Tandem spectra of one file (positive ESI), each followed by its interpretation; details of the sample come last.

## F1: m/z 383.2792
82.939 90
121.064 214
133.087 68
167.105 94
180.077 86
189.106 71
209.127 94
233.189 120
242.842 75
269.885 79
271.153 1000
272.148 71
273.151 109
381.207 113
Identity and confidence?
Tentatively Triton X-45(n=4), CC(C)(C)CC(C)(C)c1ccc(OCCOCCOCCOCCO)cc1 (C22H38O5, [M+H]+). Likely class: Benzene and substituted derivatives. A better scan would help confirm this. RT = 12.3 min.
Chance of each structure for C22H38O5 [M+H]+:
Triton X-45(n=4), CC(C)(C)CC(C)(C)c1ccc(OCCOCCOCCOCCO)cc1 (0.61)
something else (0.39)
Assigned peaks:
271.153: C14H23O5+
167.105: C10H15O2+

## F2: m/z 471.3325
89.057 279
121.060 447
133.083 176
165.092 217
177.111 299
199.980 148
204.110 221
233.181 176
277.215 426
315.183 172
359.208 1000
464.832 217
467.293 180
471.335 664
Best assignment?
Ion formula probably C26H47O7+. A better scan would help confirm this. Much of the strong signal is not assigned to this ion. RT = 12.4 min

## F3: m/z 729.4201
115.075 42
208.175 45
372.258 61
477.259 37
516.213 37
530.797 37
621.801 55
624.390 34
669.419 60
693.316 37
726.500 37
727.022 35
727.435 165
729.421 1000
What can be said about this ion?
Ion formula probably C39H62NaO11+. A better scan would help confirm this. RT = 12.7 min

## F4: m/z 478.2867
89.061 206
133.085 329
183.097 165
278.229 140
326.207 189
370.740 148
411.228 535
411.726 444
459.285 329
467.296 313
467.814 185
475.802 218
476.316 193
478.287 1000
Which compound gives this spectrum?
Low-mass fragments fit 89.061 C4H9O2+. Possible markers: 89.061 (polyethylene glycol unit). RT = 10.9 min

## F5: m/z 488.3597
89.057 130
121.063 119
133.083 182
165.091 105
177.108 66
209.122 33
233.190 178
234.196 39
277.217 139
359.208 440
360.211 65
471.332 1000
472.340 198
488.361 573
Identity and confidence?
Likely CC(C)(C)CC(C)(C)c1ccc(OCCOCCOCCOCCOCCOCCO)cc1 (C26H46O7, [M+NH4]+). Likely class: Benzene and substituted derivatives. RT = 11.4 min.
Chance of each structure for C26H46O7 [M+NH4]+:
CC(C)(C)CC(C)(C)c1ccc(OCCOCCOCCOCCOCCOCCO)cc1 (0.76)
something else (0.24)
Assigned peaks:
488.361: C26H50NO7+ (precursor)
471.332: C26H47O7+ (NH3 lost)
359.208: C18H31O7+ from *c1ccc(OCCOCCOCCOCCOCCOCCO)cc1
165.091: C10H13O2+

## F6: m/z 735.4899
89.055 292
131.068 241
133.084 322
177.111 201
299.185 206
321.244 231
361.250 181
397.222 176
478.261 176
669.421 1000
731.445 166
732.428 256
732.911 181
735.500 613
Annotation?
Ion formula probably C38H71O13+. Another ion of the same compound would help confirm this. RT = 12.9 min

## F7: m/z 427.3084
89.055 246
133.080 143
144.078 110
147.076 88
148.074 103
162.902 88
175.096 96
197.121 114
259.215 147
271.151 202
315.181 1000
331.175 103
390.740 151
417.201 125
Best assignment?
Ion formula probably C24H43O6+. Another ion of the same compound would help confirm this. RT = 11.9 min.
Assigned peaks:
315.181: C16H27O6+
271.151: C14H23O5+
175.096: C8H15O4+

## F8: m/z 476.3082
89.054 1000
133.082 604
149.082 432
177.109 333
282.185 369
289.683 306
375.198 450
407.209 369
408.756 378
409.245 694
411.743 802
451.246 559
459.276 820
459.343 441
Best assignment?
Ion formula probably C20H46NO11+. A better scan would help confirm this. Much of the strong signal is not assigned to this ion. RT = 12.7 min

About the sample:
Source: Citrus sinensis
Acquired on: maXis 4G
Material: leaf
Extract: ethanol (100%)
Project: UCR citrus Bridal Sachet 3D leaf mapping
Tags: citrus, orange, HLB, greening, leaf
Repository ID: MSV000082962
